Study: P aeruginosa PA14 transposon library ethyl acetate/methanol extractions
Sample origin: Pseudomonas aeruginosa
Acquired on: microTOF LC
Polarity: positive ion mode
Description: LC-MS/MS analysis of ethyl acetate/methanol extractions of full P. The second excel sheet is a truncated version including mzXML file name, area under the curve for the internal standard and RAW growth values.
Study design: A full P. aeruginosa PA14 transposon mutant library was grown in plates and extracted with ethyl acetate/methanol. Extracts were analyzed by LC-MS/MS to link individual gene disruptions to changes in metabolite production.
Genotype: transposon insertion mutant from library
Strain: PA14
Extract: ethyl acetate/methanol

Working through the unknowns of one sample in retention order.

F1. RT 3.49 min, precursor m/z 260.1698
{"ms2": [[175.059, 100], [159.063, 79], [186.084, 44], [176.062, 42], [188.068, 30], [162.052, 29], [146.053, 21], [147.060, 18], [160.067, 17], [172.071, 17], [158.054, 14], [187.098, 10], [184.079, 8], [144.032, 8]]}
Likely calcium adduct ion: CaC15H26N+. This scan alone may not settle the call. (p = 0.69)

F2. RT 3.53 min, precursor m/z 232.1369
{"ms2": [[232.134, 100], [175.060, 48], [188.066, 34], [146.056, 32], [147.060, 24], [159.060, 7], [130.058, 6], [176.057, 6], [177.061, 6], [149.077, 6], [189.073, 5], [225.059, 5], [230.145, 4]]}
Likely calcium adduct ion: CaC13H22N+. This scan alone may not settle the call. (p = 0.56)

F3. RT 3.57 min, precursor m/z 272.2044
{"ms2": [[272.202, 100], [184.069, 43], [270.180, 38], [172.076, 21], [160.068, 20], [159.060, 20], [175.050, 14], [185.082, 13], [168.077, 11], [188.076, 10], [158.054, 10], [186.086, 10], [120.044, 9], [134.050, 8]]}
Ion formula probably C18H26NO+. This scan alone may not settle the call. Much of the strong signal is not assigned to this ion.

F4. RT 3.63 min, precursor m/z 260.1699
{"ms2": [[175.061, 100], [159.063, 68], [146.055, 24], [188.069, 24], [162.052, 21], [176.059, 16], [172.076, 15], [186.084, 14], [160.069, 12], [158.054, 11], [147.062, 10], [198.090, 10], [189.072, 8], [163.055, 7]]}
Likely calcium adduct ion: CaC15H26N+. This scan alone may not settle the call. (p = 0.71)

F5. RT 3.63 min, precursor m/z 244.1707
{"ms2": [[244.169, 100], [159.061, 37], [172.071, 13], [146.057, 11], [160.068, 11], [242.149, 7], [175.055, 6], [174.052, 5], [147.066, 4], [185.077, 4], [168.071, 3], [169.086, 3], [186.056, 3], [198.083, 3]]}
Composition C16H22NO+; not identified further.

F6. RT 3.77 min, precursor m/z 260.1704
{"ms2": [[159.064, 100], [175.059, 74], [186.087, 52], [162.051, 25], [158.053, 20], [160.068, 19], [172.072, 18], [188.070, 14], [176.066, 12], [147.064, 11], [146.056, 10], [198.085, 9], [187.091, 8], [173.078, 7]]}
Likely calcium adduct ion: CaC15H26N+. (p = 0.70)

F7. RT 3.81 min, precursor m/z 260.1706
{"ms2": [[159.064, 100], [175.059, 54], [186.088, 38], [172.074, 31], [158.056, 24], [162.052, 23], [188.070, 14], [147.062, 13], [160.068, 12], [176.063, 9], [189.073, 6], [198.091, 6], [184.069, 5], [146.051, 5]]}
Likely calcium adduct ion: CaC15H26N+. (p = 0.82)

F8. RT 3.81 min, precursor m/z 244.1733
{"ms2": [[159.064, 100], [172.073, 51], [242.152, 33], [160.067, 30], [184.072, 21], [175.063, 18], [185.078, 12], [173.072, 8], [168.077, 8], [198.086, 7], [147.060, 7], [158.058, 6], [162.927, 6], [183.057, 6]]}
Composition C16H22NO+; not identified further. Much of the strong signal is not assigned to this ion.

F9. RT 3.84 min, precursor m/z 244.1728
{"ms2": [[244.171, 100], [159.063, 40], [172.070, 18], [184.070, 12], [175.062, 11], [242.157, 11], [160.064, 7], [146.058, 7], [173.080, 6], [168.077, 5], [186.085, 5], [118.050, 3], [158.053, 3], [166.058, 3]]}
Composition C16H22NO+; not identified further. This scan alone may not settle the call.

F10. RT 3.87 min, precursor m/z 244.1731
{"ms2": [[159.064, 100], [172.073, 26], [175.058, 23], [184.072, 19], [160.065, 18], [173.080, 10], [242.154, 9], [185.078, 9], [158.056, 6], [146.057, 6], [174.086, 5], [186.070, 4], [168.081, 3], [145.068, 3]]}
Ion formula probably C16H22NO+. This scan alone may not settle the call. Much of the strong signal is not assigned to this ion.

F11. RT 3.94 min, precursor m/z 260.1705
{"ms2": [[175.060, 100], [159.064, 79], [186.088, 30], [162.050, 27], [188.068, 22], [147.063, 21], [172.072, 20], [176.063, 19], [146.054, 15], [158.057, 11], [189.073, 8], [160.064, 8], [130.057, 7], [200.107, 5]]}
Likely calcium adduct ion: CaC15H26N+. (p = 0.82)

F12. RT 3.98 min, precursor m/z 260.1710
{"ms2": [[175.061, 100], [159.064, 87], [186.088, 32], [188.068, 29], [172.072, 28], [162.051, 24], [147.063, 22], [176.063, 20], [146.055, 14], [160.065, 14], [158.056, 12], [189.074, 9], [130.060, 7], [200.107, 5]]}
Likely calcium adduct ion: CaC15H26N+. This scan alone may not settle the call. (p = 0.81)

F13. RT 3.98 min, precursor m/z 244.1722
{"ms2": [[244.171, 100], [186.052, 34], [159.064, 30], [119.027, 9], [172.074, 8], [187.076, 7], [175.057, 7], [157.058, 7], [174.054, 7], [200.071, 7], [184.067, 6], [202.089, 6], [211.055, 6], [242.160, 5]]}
Ion formula probably C16H22NO+. This scan alone may not settle the call.

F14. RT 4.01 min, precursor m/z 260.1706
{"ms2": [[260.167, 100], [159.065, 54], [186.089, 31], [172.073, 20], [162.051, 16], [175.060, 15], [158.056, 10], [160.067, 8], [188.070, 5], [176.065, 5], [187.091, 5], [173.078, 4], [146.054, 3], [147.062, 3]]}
Likely calcium adduct ion: CaC15H26N+. (p = 0.70)

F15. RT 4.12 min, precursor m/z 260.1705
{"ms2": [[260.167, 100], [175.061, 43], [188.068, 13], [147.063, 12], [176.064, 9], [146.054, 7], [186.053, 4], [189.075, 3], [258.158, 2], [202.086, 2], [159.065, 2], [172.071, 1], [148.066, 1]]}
Likely calcium adduct ion: CaC15H26N+. This scan alone may not settle the call. (p = 0.74)

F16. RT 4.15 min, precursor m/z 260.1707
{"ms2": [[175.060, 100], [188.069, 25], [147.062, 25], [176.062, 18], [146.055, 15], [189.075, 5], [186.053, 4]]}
Likely calcium adduct ion: CaC15H26N+. This scan alone may not settle the call. (p = 0.75)

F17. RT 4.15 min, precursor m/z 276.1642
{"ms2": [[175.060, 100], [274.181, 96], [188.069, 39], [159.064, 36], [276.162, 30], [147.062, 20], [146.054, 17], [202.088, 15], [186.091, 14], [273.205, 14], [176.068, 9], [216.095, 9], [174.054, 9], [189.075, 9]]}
Likely formula C16H21NO3 ([M+H]+, ion C16H22NO3+). Much of the strong signal is not assigned to this ion.

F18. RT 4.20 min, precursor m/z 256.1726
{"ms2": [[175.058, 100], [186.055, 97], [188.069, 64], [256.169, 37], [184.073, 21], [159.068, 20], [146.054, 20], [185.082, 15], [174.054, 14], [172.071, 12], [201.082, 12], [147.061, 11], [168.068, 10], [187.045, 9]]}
Ion formula probably C17H22NO+. This scan alone may not settle the call. Much of the strong signal is not assigned to this ion.

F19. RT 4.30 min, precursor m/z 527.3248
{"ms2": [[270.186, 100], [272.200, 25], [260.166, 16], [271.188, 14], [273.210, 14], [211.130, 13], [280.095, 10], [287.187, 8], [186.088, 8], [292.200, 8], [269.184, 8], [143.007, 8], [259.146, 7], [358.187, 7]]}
Ion formula probably C26H48NaO9+. This scan alone may not settle the call. Much of the strong signal is not assigned to this ion.

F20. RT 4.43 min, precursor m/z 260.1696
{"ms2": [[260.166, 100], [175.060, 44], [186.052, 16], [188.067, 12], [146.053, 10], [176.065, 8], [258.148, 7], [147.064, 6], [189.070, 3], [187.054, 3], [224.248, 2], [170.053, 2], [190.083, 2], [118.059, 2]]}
Likely calcium adduct ion: CaC15H26N+. This scan alone may not settle the call. (p = 0.71)

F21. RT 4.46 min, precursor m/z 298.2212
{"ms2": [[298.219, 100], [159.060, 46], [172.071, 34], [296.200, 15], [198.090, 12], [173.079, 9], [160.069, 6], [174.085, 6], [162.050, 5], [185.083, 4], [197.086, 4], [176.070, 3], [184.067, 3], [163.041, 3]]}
Likely formula C20H27NO ([M+H]+, ion C20H28NO+).

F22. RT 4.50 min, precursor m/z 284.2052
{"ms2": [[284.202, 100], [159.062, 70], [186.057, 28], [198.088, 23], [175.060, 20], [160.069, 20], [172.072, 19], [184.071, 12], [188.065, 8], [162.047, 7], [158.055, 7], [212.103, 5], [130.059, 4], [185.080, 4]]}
Likely calcium adduct ion: CaC15H32O2+. This scan alone may not settle the call. (p = 0.77)

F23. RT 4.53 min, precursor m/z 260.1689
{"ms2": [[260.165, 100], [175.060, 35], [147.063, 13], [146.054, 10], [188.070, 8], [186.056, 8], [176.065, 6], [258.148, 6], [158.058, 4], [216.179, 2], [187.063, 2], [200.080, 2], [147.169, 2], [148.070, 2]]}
Likely calcium adduct ion: CaC15H26N+. This scan alone may not settle the call. (p = 0.69)

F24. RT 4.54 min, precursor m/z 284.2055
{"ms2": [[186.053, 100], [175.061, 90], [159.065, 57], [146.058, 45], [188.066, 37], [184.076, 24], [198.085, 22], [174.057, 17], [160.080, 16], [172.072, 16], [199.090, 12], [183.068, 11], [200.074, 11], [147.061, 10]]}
Likely calcium adduct ion: CaC15H32O2+. This scan alone may not settle the call. (p = 0.74)

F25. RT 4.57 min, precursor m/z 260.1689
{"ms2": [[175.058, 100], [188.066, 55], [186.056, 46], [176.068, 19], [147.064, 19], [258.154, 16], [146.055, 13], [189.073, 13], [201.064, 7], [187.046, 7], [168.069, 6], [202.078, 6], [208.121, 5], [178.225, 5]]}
Likely calcium adduct ion: CaC15H26N+. This scan alone may not settle the call. (p = 0.65)

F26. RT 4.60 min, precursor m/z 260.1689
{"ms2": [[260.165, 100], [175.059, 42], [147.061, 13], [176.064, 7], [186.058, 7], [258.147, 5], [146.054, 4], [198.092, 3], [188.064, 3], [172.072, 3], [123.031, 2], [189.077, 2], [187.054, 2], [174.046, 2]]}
Likely calcium adduct ion: CaC15H26N+. This scan alone may not settle the call. (p = 0.64)

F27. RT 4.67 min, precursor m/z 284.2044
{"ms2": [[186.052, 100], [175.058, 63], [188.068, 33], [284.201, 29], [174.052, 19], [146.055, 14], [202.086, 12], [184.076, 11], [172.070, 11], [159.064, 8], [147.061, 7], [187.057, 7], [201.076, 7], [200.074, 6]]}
Ion formula probably C19H26NO+. This scan alone may not settle the call. Much of the strong signal is not assigned to this ion.

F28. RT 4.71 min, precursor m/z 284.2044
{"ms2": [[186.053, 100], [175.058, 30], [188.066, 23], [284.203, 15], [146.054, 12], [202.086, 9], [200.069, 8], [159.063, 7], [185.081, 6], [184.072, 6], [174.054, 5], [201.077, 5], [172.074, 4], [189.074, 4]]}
Ion formula probably C19H26NO+. This scan alone may not settle the call. Much of the strong signal is not assigned to this ion.

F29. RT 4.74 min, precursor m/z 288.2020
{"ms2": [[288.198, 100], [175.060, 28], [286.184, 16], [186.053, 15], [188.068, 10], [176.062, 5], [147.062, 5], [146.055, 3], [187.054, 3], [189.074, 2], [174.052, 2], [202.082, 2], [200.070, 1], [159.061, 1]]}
Likely calcium adduct ion: CaC17H30N+. (p = 0.56)
